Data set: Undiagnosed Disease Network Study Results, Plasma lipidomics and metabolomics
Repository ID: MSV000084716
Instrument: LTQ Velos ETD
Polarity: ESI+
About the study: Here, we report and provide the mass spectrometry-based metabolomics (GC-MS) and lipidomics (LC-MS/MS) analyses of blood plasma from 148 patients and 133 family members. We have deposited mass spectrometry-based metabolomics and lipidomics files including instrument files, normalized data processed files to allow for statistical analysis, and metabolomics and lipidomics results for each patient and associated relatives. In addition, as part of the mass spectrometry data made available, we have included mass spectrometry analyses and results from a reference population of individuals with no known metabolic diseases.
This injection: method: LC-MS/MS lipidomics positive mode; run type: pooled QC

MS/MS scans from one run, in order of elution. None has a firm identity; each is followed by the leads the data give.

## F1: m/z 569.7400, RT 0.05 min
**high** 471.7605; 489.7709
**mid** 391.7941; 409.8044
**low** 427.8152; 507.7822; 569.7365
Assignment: Reads as inorganic or metal-containing ion.

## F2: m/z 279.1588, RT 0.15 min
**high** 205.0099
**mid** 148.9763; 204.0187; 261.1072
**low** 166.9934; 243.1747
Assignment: Tentative composition C16H23O4+. A better scan would help confirm this. Much of the strong signal is not assigned to this ion.

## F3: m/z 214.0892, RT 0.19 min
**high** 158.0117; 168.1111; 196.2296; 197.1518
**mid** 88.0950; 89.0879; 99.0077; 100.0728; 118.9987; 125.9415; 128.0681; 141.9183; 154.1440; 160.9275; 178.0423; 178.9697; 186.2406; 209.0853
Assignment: Tentative composition C10H16NO2S+. A better scan would help confirm this. Much of the strong signal is not assigned to this ion.

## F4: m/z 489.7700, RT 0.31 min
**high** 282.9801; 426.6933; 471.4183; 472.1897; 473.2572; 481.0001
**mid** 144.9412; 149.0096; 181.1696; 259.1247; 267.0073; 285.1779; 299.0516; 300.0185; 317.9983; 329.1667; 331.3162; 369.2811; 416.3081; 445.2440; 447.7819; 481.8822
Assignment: Reads as inorganic or metal-containing ion. A better scan would help confirm this.

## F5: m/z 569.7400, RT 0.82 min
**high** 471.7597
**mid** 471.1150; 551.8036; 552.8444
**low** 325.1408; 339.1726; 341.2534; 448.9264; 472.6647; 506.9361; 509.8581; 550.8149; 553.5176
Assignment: Reads as inorganic or metal-containing ion. A better scan would help confirm this.

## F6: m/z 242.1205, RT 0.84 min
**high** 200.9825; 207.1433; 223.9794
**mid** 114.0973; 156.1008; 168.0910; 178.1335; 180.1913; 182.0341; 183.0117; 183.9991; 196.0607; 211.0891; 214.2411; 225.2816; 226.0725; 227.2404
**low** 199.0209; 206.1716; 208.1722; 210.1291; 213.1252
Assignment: Tentative composition C12H20NO2S+. A better scan would help confirm this. Much of the strong signal is not assigned to this ion.

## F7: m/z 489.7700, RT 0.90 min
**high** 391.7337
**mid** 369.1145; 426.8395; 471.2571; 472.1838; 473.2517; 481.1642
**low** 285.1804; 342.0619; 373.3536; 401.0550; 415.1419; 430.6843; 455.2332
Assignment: Reads as inorganic or metal-containing ion. A better scan would help confirm this.

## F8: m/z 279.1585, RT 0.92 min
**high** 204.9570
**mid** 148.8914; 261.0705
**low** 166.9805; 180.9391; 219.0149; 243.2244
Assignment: Tentative composition C16H23O4+. A better scan would help confirm this. Much of the strong signal is not assigned to this ion.

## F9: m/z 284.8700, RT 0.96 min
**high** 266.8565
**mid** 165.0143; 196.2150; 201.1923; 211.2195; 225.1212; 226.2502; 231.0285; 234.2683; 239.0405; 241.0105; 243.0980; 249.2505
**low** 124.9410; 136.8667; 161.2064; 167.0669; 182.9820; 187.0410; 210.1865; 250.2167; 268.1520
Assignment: Reads as inorganic or metal-containing ion. A better scan would help confirm this.

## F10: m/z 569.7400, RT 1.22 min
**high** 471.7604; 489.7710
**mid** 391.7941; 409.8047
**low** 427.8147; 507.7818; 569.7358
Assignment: Reads as inorganic or metal-containing ion.

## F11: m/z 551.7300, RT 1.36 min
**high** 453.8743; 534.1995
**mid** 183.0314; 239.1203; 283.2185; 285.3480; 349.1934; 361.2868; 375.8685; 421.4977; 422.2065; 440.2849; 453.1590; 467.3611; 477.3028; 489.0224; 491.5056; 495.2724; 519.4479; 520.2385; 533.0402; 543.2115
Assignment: Reads as inorganic or metal-containing ion. A better scan would help confirm this.

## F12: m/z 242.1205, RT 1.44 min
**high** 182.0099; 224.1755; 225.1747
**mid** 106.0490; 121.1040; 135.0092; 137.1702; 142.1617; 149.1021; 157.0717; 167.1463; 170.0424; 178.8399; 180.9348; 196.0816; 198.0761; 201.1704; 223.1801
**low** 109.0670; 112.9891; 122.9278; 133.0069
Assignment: Tentative composition C12H20NO2S+. A better scan would help confirm this. Much of the strong signal is not assigned to this ion.

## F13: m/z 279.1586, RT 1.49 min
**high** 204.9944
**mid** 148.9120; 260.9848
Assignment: Composition C16H23O4+; not identified further. A better scan would help confirm this. Much of the strong signal is not assigned to this ion.

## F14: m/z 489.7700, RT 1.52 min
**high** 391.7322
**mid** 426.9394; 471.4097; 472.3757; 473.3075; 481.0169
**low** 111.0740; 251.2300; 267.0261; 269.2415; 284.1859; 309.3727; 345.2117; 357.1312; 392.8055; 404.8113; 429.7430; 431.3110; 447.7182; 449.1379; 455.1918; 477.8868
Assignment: Reads as inorganic or metal-containing ion. A better scan would help confirm this.

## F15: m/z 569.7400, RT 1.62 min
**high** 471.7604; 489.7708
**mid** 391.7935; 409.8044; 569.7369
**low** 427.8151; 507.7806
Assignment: Reads as inorganic or metal-containing ion.

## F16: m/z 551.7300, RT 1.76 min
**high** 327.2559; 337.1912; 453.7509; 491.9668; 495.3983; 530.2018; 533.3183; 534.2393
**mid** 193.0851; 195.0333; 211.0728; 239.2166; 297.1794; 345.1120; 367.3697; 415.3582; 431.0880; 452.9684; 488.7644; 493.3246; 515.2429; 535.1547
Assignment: Reads as inorganic or metal-containing ion. A better scan would help confirm this.

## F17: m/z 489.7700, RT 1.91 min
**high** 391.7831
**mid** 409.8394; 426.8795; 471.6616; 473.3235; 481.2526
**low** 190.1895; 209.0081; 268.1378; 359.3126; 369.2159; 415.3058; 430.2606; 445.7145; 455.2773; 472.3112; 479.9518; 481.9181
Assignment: Reads as inorganic or metal-containing ion. A better scan would help confirm this.

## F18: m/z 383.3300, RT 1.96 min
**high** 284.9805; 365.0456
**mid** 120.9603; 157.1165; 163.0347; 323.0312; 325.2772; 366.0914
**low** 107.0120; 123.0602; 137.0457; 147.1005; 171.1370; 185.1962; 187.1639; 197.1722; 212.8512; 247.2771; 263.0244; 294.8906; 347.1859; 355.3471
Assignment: Tentative composition C27H43O+. A better scan would help confirm this. Much of the strong signal is not assigned to this ion.

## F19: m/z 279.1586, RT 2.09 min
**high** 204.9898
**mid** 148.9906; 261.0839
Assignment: Composition C16H23O4+; not identified further. A better scan would help confirm this. Much of the strong signal is not assigned to this ion.

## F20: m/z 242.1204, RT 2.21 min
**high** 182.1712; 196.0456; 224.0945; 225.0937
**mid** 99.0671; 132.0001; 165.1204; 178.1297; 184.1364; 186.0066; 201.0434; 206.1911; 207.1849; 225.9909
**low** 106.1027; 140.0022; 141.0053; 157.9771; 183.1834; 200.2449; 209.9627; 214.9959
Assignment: Tentative composition C12H20NO2S+. Much of the strong signal is not assigned to this ion.

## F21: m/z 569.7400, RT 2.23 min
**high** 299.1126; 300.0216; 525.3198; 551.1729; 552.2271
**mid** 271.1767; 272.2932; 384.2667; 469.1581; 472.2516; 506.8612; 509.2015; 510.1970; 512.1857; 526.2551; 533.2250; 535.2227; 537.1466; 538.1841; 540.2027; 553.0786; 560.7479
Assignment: Reads as inorganic or metal-containing ion. A better scan would help confirm this.

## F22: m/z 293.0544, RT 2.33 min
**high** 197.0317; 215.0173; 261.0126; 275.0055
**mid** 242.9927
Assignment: Reads as inorganic or metal-containing ion. A better scan would help confirm this.
